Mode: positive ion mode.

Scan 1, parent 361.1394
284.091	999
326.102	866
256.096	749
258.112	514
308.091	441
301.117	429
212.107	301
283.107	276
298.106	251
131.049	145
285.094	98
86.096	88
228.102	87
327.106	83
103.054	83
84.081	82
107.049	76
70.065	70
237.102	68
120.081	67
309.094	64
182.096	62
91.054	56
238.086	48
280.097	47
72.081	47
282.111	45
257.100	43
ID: Neutral losses: H2O + NH3 to 326.102, C2H4O2 to 301.117. Ion formula probably C18H21N2O6+. This scan alone may not settle the call. (p = 0.84). Retention time: 176 s.

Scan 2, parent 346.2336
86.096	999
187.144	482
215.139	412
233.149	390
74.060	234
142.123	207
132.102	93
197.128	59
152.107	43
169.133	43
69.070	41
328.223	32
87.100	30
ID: Fragments: 187.144 C9H19N2O2+, 86.096 C5H12N+. Tentatively Thr-Leu-Ile, CCC(C)C(NC(=O)C(CC(C)C)NC(=O)C(N)C(C)O)C(=O)O or a related isomer (C16H31N3O5, [M+H]+). Class: Polypeptides. (p = 0.52). Retention time: 165 s.
Candidates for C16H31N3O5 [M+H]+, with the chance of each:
  Thr-Ile-Ile, CCC(C)C(NC(=O)C(NC(=O)C(N)C(C)O)C(C)CC)C(=O)O, p=13%
  Thr-Ile-Leu, CCC(C)C(NC(=O)C(N)C(C)O)C(=O)NC(CC(C)C)C(=O)O, p=7%
  Thr-Leu-Ile, CCC(C)C(NC(=O)C(CC(C)C)NC(=O)C(N)C(C)O)C(=O)O, p=5%
  something else, p=75%

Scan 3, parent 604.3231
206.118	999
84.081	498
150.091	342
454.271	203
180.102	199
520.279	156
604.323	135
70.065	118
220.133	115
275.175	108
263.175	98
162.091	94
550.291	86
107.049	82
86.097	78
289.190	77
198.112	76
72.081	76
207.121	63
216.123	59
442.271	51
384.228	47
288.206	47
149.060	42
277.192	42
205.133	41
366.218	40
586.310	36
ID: Ion formula probably C31H46N3O9+. (p = 0.59). Retention time: 167 s.
Candidates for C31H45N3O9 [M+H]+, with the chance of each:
  O=C(CCc1ccc(O)cc1)NCCCN(CCCCNCC(=O)C(O)C(O)C(O)CO)C(=O)CCc1ccc(O)cc1 (in silico), p=14%
  something else, p=86%

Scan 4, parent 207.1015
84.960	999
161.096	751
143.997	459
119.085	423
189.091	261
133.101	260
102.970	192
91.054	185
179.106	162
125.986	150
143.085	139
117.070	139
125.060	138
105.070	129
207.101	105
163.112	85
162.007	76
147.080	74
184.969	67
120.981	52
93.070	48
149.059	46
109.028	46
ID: Neutral losses: H2O to 189.091, CO to 179.106, CH2O2 to 161.096, C2H2O3 to 133.101. Ion formula probably C12H15O3+. (p = 0.75). Retention time: 164 s.

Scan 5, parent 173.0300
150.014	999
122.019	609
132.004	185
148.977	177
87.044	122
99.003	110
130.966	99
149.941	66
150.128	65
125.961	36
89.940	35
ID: Reads as inorganic or metal-containing ion. This scan alone may not settle the call. (p = 0.78). Retention time: 172 s.

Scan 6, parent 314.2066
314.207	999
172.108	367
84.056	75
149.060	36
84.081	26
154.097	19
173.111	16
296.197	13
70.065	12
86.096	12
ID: Likely formula C15H27N3O4 ([M+H]+, ion C15H28N3O4+). (p = 0.73). Retention time: 167 s.
Candidates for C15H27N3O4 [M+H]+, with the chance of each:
  CC(C)=CCCC(C(=O)O)C1CN(CC(O)CCO)C(=N)N1, p=45%
  CC(C)CC1CC(C(=O)O)C2CN(CC(O)CCO)C(=N)N12 (in silico), p=3%
  something else, p=52%

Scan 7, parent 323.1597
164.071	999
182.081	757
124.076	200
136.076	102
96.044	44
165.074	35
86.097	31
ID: Ion formula probably C16H23N2O5+. (p = 0.51). Retention time: 171 s.

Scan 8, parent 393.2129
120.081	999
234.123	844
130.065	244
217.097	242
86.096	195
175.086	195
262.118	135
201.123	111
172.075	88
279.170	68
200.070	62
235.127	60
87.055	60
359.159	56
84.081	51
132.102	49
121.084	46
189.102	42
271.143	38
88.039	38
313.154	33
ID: Tentatively Asn-Phe-Leu, CC(C)CC(NC(=O)C(Cc1ccccc1)NC(=O)C(N)CC(N)=O)C(=O)O or a related isomer (C19H28N4O5, [M+H]+). (p = 0.53). Retention time: 177 s.
Candidates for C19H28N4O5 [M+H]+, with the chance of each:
  Asn-Phe-Leu, CC(C)CC(NC(=O)C(Cc1ccccc1)NC(=O)C(N)CC(N)=O)C(=O)O, p=32%
  Asn-Phe-Ile, CCC(C)C(NC(=O)C(Cc1ccccc1)NC(=O)C(N)CC(N)=O)C(=O)O, p=9%
  something else, p=59%

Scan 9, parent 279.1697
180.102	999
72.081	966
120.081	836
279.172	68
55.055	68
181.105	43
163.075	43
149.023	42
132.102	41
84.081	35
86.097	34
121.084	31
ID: Tentatively COC(=O)C(Cc1ccccc1)NC(=O)C(N)C(C)C or a related isomer (C15H22N2O3, [M+H]+). (p = 0.59). Retention time: 175 s.
Candidates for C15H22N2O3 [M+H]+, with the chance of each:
  COC(=O)C(Cc1ccccc1)NC(=O)C(N)C(C)C, p=59%
  methyl 2-(2-aminopentanoylamino)-3-phenylpropanoate, CCCC(N)C(=O)NC(Cc1ccccc1)C(=O)OC, p=8%
  something else, p=33%

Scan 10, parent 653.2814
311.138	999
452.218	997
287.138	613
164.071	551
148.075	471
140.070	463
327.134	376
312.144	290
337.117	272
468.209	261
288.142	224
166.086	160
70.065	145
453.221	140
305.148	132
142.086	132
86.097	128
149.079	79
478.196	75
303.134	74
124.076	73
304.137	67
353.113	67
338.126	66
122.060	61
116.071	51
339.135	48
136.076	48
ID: Ion formula probably C33H41N4O10+. (p = 0.54). Retention time: 175 s.

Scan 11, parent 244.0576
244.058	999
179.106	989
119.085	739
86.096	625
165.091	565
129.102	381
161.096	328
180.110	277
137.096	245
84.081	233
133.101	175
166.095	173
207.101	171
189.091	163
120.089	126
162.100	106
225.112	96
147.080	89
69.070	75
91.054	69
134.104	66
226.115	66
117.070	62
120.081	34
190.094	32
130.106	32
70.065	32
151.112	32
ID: Composition C11H11NNaO4+; not identified further. Another ion of the same compound would help confirm this. Much of the strong signal is not assigned to this ion. Retention time: 165 s.

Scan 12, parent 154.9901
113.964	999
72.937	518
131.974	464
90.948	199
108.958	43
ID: Reads as inorganic or metal-containing ion. (p = 0.80). Retention time: 171 s.

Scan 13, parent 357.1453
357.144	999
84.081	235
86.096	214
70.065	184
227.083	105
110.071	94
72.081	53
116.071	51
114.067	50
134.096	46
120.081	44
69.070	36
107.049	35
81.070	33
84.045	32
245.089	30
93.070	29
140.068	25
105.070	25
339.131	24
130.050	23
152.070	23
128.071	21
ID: Ion formula probably C20H17N6O+. This scan alone may not settle the call. Retention time: 178 s.

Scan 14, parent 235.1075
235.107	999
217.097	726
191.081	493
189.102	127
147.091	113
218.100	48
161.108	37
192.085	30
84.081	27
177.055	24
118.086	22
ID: Neutral losses: H2O to 217.097, CH2O2 to 189.102. Fragment formulas: 217.097 C12H13N2O2+, 191.081 C10H11N2O2+, 189.102 C11H13N2O+, 161.108 C10H13N2+, 147.091 C9H11N2+. [M+H]+ of C12H14N2O3; best candidate, uncertain: 4-(2-hydroxyethyl)-6,7-dimethyl-1H-quinoxaline-2,3-dione, Cc1cc2[nH]c(=O)c(=O)n(CCO)c2cc1C. (p = 0.56). Retention time: 174 s.
Candidates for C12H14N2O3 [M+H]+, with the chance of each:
  4-(2-hydroxyethyl)-6,7-dimethyl-1H-quinoxaline-2,3-dione, Cc1cc2[nH]c(=O)c(=O)n(CCO)c2cc1C, p=56%
  something else, p=44%

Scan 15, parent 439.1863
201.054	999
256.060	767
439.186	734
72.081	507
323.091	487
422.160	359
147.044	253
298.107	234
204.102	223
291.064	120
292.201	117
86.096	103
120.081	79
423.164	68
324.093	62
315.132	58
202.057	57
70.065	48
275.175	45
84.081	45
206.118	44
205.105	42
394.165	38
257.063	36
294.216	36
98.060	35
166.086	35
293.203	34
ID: Neutral losses: NH3 to 422.160. Likely formula C24H26N2O6 ([M+H]+, ion C24H27N2O6+). (p = 0.86). Retention time: 179 s.

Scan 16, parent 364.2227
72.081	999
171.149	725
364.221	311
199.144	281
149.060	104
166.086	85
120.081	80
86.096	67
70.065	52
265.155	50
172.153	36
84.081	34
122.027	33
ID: Fragments: 199.144 C10H19N2O2+, 171.149 C9H19N2O+, 166.086 C9H12NO2+, 149.060 C9H9O2+, 120.081 C8H10N+, 72.081 C4H10N+. [M+H]+ of C19H29N3O4; probably Val-Val-Phe, CC(C)C(N)C(=O)NC(C(=O)NC(Cc1ccccc1)C(=O)O)C(C)C or a near isomer. (p = 0.75). Retention time: 168 s.
Candidates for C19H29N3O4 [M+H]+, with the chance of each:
  Val-Val-Phe, CC(C)C(N)C(=O)NC(C(=O)NC(Cc1ccccc1)C(=O)O)C(C)C, p=75%
  something else, p=25%

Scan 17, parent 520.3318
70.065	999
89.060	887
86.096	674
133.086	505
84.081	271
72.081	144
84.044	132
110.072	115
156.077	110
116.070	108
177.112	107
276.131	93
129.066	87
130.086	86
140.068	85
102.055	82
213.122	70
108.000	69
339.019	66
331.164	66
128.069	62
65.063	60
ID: Assigned ions: 133.086 C6H13O3+, 89.060 C4H9O2+. Ion formula probably C22H50NO12+. Class: Organooxygen compounds. (p = 0.81). Retention time: 175 s.

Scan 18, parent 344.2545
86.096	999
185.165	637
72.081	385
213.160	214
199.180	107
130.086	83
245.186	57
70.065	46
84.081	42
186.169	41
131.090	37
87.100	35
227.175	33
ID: Peaks explained: 185.165 C10H21N2O+, 86.096 C5H12N+, 72.081 C4H10N+. Tentatively Val-Leu-Ile, CCC(C)C(NC(=O)C(CC(C)C)NC(=O)C(N)C(C)C)C(=O)O or a related isomer (C17H33N3O4, [M+H]+). (p = 0.52). Retention time: 168 s.
Candidates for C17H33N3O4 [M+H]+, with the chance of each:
  Val-Ile-Ile, CCC(C)C(NC(=O)C(NC(=O)C(N)C(C)C)C(C)CC)C(=O)O, p=6%
  Val-Ile-Leu, CCC(C)C(NC(=O)C(N)C(C)C)C(=O)NC(CC(C)C)C(=O)O, p=4%
  Val-Leu-Ile, CCC(C)C(NC(=O)C(CC(C)C)NC(=O)C(N)C(C)C)C(=O)O, p=3%
  something else, p=87%

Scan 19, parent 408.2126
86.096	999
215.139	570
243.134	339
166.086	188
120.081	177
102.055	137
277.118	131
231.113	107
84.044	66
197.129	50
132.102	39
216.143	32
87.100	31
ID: Tentatively Ile-Glu-Phe, CCC(C)C(N)C(=O)NC(CCC(=O)O)C(=O)NC(Cc1ccccc1)C(=O)O or a related isomer (C20H29N3O6, [M+H]+). (p = 0.53). Retention time: 178 s.
Candidates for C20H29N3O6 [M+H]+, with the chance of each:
  Ile-Glu-Phe, CCC(C)C(N)C(=O)NC(CCC(=O)O)C(=O)NC(Cc1ccccc1)C(=O)O, p=34%
  Leu-Glu-Phe, CC(C)CC(N)C(=O)NC(CCC(=O)O)C(=O)NC(Cc1ccccc1)C(=O)O, p=9%
  Glu-Ile-Phe, CCC(C)C(NC(=O)C(N)CCC(=O)O)C(=O)NC(Cc1ccccc1)C(=O)O, p=4%
  something else, p=53%

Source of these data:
Organism: Mus musculus
Mass spectrometer: Q Exactive
Preparation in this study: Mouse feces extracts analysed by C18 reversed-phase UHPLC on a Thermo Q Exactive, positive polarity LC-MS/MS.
Genotype: wild type
Material: feces
Medium: normal chow diet
Data set: SEED - Fpr1
Keywords: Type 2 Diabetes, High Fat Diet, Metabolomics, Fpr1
